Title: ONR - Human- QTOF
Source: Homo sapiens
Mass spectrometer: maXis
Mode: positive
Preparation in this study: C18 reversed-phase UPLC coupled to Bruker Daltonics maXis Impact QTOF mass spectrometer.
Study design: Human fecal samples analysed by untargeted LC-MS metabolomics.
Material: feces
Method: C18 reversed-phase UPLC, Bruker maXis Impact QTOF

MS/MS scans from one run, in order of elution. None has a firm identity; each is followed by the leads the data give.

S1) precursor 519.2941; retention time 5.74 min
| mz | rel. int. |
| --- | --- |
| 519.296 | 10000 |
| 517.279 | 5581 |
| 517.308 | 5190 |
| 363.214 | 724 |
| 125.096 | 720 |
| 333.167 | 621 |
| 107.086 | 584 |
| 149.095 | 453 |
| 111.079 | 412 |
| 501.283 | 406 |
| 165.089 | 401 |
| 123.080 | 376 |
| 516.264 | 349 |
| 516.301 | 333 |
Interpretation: Fragments with one fitting formula: 125.096 C8H13O+, 123.080 C8H11O+, 107.086 C8H11+. No formula scored well. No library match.

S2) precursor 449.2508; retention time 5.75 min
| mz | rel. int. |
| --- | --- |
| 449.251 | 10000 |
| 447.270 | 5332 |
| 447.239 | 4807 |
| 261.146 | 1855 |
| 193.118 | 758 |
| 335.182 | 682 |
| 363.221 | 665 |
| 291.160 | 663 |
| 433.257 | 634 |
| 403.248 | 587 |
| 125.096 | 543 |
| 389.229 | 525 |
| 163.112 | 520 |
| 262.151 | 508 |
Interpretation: Fragments with one fitting formula: 163.112 C11H15O+, 125.096 C8H13O+. No formula scored well. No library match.

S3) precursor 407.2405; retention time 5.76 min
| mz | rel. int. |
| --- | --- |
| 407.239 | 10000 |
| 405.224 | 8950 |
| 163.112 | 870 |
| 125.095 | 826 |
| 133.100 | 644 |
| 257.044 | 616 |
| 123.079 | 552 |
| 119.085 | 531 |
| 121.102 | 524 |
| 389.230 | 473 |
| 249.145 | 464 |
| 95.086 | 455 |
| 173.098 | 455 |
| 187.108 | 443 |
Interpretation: Ion formula probably C21H36NaO6+.

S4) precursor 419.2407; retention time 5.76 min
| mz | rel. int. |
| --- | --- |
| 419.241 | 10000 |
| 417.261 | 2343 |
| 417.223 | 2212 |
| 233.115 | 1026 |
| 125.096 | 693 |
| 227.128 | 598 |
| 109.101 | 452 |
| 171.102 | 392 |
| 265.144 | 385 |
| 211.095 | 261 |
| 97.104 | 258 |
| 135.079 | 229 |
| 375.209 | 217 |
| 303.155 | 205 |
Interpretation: Ion formula probably C22H36NaO6+. A better scan would help confirm this.

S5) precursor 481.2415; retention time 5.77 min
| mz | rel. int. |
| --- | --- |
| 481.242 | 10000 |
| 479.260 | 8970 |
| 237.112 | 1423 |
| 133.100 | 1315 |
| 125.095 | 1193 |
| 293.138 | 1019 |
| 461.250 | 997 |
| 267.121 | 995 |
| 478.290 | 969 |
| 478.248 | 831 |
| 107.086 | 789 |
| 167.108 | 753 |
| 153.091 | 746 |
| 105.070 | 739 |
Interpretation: Fragments with one fitting formula: 153.091 C9H13O2+, 107.086 C8H11+, 105.070 C8H9+. No formula scored well. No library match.

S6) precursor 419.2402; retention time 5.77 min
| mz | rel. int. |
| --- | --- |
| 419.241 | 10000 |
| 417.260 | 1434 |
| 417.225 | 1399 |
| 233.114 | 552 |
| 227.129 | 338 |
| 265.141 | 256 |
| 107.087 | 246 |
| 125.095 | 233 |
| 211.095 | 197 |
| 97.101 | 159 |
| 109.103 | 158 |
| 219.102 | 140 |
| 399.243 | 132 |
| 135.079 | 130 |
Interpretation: Ion formula probably C22H36NaO6+. A better scan would help confirm this.

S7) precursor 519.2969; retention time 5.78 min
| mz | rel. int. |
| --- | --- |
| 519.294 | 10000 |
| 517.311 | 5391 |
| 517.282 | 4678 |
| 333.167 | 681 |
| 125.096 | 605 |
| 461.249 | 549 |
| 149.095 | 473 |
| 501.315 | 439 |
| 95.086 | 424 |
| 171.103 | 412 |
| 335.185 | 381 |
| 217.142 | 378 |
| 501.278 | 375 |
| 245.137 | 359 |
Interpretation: Fragments with one fitting formula: 125.096 C8H13O+, 95.086 C7H11+. No formula scored well. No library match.

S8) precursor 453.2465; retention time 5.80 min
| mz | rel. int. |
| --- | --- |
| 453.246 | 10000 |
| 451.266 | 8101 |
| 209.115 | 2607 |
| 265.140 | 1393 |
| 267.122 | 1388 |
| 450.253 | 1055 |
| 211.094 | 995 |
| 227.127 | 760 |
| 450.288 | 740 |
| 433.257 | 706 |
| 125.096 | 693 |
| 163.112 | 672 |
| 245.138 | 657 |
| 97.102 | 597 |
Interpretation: Fragments with one fitting formula: 163.112 C11H15O+, 125.096 C8H13O+. No formula scored well. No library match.

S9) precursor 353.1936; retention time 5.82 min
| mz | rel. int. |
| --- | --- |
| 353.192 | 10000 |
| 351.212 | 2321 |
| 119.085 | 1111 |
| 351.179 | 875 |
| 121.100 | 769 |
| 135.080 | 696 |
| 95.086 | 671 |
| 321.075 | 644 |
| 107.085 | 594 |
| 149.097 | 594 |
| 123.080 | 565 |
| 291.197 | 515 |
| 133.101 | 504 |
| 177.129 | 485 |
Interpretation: Fragments with one fitting formula: 135.080 C9H11O+, 133.101 C10H13+, 123.080 C8H11O+, 121.100 C9H13+, 119.085 C9H11+, 107.085 C8H11+. No formula scored well. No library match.

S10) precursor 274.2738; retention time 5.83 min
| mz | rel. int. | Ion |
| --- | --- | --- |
| 274.274 | 10000 | C16H36NO2+ precursor |
| 256.263 | 1726 | C16H34NO+ |
| 88.077 | 937 |  |
| 106.086 | 793 | C4H12NO2+ |
| 70.066 | 427 |  |
| 230.246 | 349 |  |
| 102.092 | 345 | C5H12NO+ |
| 107.088 | 298 |  |
| 95.085 | 247 | C7H11+ |
| 171.037 | 245 |  |
| 145.101 | 203 |  |
| 163.108 | 199 |  |
| 91.055 | 186 |  |
| 97.066 | 180 |  |
Interpretation: [M+H]+ of C16H35NO2; a weak lead is Lauryldiethanolamine, CCCCCCCCCCCCN(CCO)CCO or something close to it.
Possible structures (probability): Lauryldiethanolamine, CCCCCCCCCCCCN(CCO)CCO as [M+H]+ 58%; Palmitic acid, CCCCCCCCCCCCCCCC(=O)O as [M+NH4]+ 35%; other 7%

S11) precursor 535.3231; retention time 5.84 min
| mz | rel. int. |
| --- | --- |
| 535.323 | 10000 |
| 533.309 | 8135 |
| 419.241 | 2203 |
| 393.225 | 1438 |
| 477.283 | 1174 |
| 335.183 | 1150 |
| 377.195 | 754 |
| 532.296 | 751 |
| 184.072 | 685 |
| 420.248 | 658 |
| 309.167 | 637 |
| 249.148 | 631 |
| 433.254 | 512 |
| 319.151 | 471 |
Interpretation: Formula candidates: C28H48NaO8+, score 0.21. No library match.

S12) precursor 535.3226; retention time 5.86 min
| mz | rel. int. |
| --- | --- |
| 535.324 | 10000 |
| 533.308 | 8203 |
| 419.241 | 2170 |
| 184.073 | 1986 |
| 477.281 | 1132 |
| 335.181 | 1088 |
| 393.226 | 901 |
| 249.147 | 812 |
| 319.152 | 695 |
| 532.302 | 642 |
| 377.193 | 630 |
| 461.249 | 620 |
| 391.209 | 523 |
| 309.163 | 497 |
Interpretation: Formula candidates: C28H48NaO8+, score 0.17. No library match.

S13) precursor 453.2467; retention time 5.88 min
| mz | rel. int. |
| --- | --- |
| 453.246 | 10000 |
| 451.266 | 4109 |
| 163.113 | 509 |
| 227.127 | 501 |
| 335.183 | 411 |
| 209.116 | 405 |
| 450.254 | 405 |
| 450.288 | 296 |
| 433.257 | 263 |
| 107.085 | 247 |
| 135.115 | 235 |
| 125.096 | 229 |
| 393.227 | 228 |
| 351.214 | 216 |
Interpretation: Ion formula probably C24H37O8+. Another ion of the same compound would help confirm this.

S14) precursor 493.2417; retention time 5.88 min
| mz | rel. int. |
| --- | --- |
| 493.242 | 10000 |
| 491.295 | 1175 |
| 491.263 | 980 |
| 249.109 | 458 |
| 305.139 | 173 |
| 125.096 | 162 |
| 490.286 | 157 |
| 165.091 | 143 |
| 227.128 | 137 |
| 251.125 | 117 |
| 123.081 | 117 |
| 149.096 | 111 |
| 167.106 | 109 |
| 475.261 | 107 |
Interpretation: Ion formula probably C24H38NaO9+. Another ion of the same compound would help confirm this.

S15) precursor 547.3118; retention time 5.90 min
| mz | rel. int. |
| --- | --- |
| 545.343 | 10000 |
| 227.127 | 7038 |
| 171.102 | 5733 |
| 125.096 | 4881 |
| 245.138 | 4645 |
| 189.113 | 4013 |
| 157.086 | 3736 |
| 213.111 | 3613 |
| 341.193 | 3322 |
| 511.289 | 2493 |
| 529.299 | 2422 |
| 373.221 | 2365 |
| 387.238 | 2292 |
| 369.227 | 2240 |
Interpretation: Neutral losses: H2O to 529.299, 2 H2O to 511.289. Fragments with one fitting formula: 171.102 C9H15O3+, 125.096 C8H13O+. No formula scored well. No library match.

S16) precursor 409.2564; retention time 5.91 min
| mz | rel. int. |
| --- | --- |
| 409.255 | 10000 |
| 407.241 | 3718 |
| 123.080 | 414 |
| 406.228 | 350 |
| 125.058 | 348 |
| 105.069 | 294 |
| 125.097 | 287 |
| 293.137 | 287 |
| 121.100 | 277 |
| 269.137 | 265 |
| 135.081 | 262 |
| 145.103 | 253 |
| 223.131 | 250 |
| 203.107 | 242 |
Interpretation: Fragments with one fitting formula: 135.081 C9H11O+, 123.080 C8H11O+. No formula scored well. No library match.

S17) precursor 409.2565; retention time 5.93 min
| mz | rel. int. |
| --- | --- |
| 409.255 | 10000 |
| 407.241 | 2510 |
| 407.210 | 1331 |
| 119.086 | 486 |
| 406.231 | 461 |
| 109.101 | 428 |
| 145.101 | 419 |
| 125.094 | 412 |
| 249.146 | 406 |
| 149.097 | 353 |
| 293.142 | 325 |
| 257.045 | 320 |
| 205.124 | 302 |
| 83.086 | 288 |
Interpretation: Ion formula probably C23H37O6+. A better scan would help confirm this.

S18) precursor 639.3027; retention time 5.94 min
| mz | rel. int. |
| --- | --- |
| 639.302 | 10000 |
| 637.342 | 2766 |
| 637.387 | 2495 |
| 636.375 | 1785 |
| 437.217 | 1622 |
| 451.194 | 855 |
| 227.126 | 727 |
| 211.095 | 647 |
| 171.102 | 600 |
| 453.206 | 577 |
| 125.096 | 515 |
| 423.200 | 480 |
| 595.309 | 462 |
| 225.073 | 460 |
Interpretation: Fragments with one fitting formula: 171.102 C9H15O3+, 125.096 C8H13O+. No formula scored well. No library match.

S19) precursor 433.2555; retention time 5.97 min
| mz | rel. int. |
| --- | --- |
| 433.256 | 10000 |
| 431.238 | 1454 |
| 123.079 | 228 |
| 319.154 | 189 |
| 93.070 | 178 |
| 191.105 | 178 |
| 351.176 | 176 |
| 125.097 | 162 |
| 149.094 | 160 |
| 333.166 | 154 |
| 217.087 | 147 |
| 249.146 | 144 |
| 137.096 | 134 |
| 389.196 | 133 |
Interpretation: Ion formula probably C23H38NaO6+. A better scan would help confirm this.

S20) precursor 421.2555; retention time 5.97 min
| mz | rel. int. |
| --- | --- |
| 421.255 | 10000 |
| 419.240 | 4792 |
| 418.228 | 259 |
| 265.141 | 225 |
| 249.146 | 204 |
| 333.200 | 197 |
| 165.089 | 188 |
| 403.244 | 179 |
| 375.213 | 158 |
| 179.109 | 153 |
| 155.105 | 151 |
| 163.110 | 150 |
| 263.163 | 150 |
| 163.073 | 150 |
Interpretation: C22H38NaO6+; most likely C22H38O6 as [M+Na]+. No structure assigned.

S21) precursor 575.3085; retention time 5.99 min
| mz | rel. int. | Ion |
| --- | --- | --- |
| 227.127 | 10000 | C12H19O4+ |
| 213.112 | 9087 | C11H17O4+ |
| 157.086 | 4685 | C8H13O3+ |
| 401.217 | 4192 | C20H33O8+ |
| 125.096 | 3379 | C8H13O+ |
| 387.201 | 3335 | C19H31O8+ |
| 171.101 | 3091 | C9H15O3+ |
| 383.206 | 3086 | C20H31O7+ |
| 573.306 | 2651 |  |
| 539.285 | 2072 | C28H43O10+ |
| 189.112 | 1998 | C9H17O4+ |
| 139.074 | 1958 | C8H11O2+ |
| 245.139 | 1951 | C12H21O5+ |
| 369.191 | 1874 | C19H29O7+ |
Interpretation: Ion formula probably C28H47O12+.

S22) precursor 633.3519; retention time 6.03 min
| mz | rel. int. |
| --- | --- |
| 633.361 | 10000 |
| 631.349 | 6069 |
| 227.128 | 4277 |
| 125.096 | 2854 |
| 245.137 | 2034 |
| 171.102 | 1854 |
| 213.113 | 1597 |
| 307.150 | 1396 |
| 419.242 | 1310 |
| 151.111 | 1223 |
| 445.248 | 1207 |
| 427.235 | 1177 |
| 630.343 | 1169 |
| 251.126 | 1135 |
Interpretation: Fragments with one fitting formula: 171.102 C9H15O3+. No formula scored well. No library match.

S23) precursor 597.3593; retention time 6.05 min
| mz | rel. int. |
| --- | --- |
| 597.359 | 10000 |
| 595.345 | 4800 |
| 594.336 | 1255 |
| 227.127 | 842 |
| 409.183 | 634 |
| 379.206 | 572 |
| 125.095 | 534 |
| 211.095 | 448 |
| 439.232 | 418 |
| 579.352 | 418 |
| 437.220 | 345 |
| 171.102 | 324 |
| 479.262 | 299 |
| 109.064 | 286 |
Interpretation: Fragments with one fitting formula: 171.102 C9H15O3+. No formula scored well. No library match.

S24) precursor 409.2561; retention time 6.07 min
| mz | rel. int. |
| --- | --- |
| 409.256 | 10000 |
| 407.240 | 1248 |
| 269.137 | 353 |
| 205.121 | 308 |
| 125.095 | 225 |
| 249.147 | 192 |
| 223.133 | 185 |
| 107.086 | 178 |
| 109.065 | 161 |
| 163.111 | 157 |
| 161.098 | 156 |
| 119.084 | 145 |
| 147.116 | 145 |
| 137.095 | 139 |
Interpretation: Ion formula probably C23H37O6+. A better scan would help confirm this.

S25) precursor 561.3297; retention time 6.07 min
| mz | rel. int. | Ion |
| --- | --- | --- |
| 227.128 | 10000 | C12H19O4+ |
| 171.101 | 8662 | C9H15O3+ |
| 125.096 | 7216 | C8H13O+ |
| 157.086 | 7072 | C8H13O3+ |
| 213.112 | 6475 | C11H17O4+ |
| 559.324 | 5855 |  |
| 373.222 | 5761 | C19H33O7+ |
| 355.211 | 5425 | C19H31O6+ |
| 189.112 | 4765 | C9H17O4+ |
| 245.139 | 4590 | C12H21O5+ |
| 387.237 | 3981 | C20H35O7+ |
| 401.217 | 3878 | C20H33O8+ |
| 543.316 | 3780 | C28H47O10+ |
| 525.304 | 3542 | C28H45O9+ |
Interpretation: Ion formula probably C28H49O11+.

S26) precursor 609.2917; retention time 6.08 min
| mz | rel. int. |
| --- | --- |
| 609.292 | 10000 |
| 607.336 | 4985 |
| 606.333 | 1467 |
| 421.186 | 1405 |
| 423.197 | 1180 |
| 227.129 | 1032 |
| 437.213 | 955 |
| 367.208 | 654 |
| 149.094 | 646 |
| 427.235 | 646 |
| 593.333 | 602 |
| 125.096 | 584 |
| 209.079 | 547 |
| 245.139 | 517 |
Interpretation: Fragments with one fitting formula: 125.096 C8H13O+. No formula scored well. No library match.

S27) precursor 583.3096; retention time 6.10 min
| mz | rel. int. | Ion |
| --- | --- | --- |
| 583.309 | 10000 | C28H48NaO11+ precursor |
| 581.330 | 1866 |  |
| 395.205 | 1625 |  |
| 409.219 | 878 | C20H34NaO7+ |
| 423.200 | 718 |  |
| 580.351 | 710 |  |
| 227.127 | 575 | C12H19O4+ |
| 211.094 | 514 | C9H16NaO4+ |
| 396.208 | 454 |  |
| 125.097 | 349 |  |
| 197.079 | 326 | C8H14NaO4+ |
| 437.215 | 317 | C21H34NaO8+ |
| 373.222 | 267 | C19H33O7+ |
| 171.102 | 249 | C9H15O3+ |
Interpretation: Ion formula probably C28H48NaO11+. Another ion of the same compound would help confirm this.

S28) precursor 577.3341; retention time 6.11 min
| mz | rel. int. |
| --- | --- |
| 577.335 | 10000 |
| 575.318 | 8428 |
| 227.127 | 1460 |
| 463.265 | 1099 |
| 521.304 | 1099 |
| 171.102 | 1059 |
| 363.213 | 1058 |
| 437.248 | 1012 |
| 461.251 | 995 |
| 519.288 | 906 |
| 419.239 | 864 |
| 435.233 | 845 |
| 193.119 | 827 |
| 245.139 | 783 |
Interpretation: Ion formula probably C30H50NaO9+. Another ion of the same compound would help confirm this.

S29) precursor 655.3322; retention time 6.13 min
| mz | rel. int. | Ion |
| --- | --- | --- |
| 655.332 | 10000 | C31H52NaO13+ precursor |
| 653.351 | 2832 |  |
| 467.226 | 1137 |  |
| 437.216 | 992 |  |
| 227.127 | 729 | C12H19O4+ |
| 652.377 | 681 |  |
| 593.330 | 649 | C30H50NaO10+ |
| 439.231 | 538 |  |
| 609.325 | 501 | C30H50NaO11+ |
| 455.226 | 470 |  |
| 211.094 | 459 | C9H16NaO4+ |
| 423.232 | 419 |  |
| 125.096 | 370 | C8H13O+ |
| 468.229 | 335 |  |
Interpretation: Ion formula probably C31H52NaO13+.
